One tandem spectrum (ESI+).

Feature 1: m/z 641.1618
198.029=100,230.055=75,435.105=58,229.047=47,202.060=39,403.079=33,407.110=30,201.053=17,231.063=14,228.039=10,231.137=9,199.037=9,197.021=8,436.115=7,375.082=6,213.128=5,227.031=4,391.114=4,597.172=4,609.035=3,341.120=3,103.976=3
Best ion formula, uncertain: C33H30NaO12+. This ion alone may not settle the call. Estimated probability 0.61. Retention 5.0 min.
Fragment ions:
  197.021: C10H6NaO3+
  198.029: C10H7NaO3+•
  199.037: C10H8NaO3+
  201.053: C10H10NaO3+
  202.060: C10H11NaO3+•
  213.128: C15H17O+
  227.031: C11H8NaO4+
  229.047: C11H10NaO4+
  230.055: C11H11NaO4+•
  231.063: C11H12NaO4+
  231.137: C15H19O2+
  403.079: C21H16NaO7+
  407.110: C21H20NaO7+
  435.105: C22H20NaO8+

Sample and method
Species: Stachytarpheta cayennensis
Instrument: Q Exactive
Extract: methanol-water (4:1)
Method: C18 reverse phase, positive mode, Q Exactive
Latitude and longitude as deposited: 21.63 N, 158.05 W
Material: plant
Title: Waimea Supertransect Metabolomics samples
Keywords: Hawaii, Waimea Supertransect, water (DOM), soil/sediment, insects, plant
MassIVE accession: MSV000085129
